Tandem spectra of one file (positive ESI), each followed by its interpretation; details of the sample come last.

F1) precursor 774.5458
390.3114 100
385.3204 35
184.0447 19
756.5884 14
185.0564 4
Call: Best ion formula, uncertain: C45H77NO7P+. This scan alone may not settle the call. Retention 1194 s.

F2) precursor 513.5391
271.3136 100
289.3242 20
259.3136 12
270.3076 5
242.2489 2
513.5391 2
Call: Likely inorganic or metal-containing ion. This scan alone may not settle the call. Confidence 0.78. Retention 1195 s.

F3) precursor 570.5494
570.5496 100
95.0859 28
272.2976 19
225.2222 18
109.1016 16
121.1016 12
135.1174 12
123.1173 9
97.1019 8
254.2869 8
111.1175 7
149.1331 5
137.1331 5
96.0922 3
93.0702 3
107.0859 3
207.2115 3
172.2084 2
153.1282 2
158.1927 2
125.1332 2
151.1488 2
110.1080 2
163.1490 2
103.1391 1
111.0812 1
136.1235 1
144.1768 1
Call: Small ions: 163.1490 C12H19+, 153.1282 C10H17O+, 151.1488 C11H19+, 149.1331 C11H17+, 137.1331 C10H17+, 135.1174 C10H15+, 125.1332 C9H17+, 123.1173 C9H15+, 121.1016 C9H13+, 111.1175 C8H15+, 109.1016 C8H13+, 107.0859 C8H11+, 97.1019 C7H13+, 95.0859 C7H11+, 93.0702 C7H9+. No formula scored well. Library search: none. Retention 1197 s.

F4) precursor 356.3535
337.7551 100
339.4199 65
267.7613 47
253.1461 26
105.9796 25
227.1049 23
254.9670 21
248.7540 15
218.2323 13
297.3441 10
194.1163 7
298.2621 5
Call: Best ion formula, uncertain: C22H46NO2+. Much of the strong signal is not assigned to this ion. Retention 1202 s.

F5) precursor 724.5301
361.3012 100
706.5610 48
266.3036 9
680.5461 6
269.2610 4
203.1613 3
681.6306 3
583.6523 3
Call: The ion is C41H75NO7P+. This scan alone may not settle the call. Retention 1213 s.

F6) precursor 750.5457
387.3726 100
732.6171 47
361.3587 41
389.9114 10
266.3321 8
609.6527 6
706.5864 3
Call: Best ion formula, uncertain: C43H77NO7P+. Class: Glycerophospholipids. This scan alone may not settle the call. Confidence 0.88. Retention 1220 s.

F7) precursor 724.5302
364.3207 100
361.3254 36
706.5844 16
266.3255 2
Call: Best ion formula, uncertain: C41H75NO7P+. This scan alone may not settle the call. Retention 1223 s.

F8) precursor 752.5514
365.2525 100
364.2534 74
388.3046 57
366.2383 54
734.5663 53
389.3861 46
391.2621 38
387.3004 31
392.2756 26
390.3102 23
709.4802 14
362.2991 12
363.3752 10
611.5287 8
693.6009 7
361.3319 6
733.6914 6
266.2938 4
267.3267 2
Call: Best ion formula, uncertain: C43H77NO7P+. The selected precursor is its M+2 isotope peak. Retention 1224 s.

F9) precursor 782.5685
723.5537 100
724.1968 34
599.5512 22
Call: Best ion formula, uncertain: C42H82NNaO8P+. This scan alone may not settle the call. Retention 1235 s.

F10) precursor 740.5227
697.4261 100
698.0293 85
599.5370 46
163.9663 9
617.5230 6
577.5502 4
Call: The ion is C39H76NNaO8P+. This scan alone may not settle the call. Much of the strong signal is not assigned to this ion. Retention 1257 s.

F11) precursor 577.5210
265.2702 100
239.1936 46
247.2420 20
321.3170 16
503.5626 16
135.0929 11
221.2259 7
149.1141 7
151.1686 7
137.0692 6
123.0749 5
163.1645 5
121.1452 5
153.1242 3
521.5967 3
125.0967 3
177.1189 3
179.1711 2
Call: Best ion formula, uncertain: C37H69O4+. Much of the strong signal is not assigned to this ion. Retention 1258 s.

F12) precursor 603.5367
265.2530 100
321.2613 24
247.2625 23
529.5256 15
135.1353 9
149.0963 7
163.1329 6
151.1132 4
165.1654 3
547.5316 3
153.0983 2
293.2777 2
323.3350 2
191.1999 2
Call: Best ion formula, uncertain: C39H71O4+. Confidence 0.79. Retention 1265 s.
Assigned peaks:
149.0963 = C10H13O+
163.1329 = C8H19O3+
265.2530 = C18H33O+

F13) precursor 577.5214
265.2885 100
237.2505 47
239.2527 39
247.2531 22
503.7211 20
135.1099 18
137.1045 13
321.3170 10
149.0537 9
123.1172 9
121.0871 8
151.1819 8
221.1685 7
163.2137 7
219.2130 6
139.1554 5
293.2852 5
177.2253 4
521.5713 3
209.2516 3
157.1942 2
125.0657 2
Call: Best ion formula, uncertain: C37H69O4+. This scan alone may not settle the call. Much of the strong signal is not assigned to this ion. Retention 1266 s.

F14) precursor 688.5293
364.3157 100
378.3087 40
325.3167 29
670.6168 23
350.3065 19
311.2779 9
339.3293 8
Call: The ion is C38H75NO7P+. This scan alone may not settle the call. Retention 1268 s.

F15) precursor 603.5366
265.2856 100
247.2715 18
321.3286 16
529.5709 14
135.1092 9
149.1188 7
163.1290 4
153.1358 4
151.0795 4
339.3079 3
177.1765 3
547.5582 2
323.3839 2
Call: The ion is C39H71O4+. This scan alone may not settle the call. Much of the strong signal is not assigned to this ion. Retention 1274 s.

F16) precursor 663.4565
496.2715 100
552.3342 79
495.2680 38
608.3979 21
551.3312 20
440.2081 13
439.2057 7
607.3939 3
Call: [M+H]+ of C42H63O4P, probably Tris(2,4-di-tert-butylphenyl)phosphate, CC(C)(C)c1ccc(OP(=O)(Oc2ccc(C(C)(C)C)cc2C(C)(C)C)Oc2ccc(C(C)(C)C)cc2C(C)(C)C)c(C(C)(C)C)c1. Retention 1276 s.

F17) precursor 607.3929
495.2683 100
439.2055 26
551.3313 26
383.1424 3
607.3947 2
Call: Ion C38H56O4P+, likely [M+H]+ of C38H55O4P; structure open. Class: Organic phosphoric acids and derivatives. Confidence 0.88. Retention 1281 s.
Possible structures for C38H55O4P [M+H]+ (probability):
CC(C)(C)c1ccc(OP(=O)(Oc2ccc(C(C)(C)C)cc2C(C)(C)C)Oc2ccc(C(C)(C)C)cc2C(C)(C)C)cc1 (in silico): 0.16
(2-tert-butylphenyl) bis(2,4-ditert-butylphenyl) phosphate, CC(C)(C)c1ccc(OP(=O)(Oc2ccccc2C(C)(C)C)Oc2ccc(C(C)(C)C)cc2C(C)(C)C)c(C(C)(C)C)c1: 0.04
not listed: 0.80
Assigned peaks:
439.2055 = C26H32O4P+ (C12H24 lost)
495.2683 = C30H40O4P+ (C8H16 lost)
551.3313 = C34H48O4P+ (C4H8 lost)
607.3947 = C38H56O4P+ precursor

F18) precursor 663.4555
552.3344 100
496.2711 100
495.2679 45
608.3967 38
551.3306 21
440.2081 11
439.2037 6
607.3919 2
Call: [M+H]+ of C42H63O4P, probably Tris(2,4-di-tert-butylphenyl)phosphate, CC(C)(C)c1ccc(OP(=O)(Oc2ccc(C(C)(C)C)cc2C(C)(C)C)Oc2ccc(C(C)(C)C)cc2C(C)(C)C)c(C(C)(C)C)c1. Retention 1284 s.

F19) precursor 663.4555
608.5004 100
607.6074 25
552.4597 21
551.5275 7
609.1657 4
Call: The ion is C42H64O4P+. This scan alone may not settle the call. Much of the strong signal is not assigned to this ion. Retention 1284 s.

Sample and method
Sample origin: Homo sapiens
Mass spectrometer: LTQ Orbitrap Velos
Treatment: viral protein NSP9 plasmid
Strain: HEK293T
Time: 48 h
Material: cells
Title: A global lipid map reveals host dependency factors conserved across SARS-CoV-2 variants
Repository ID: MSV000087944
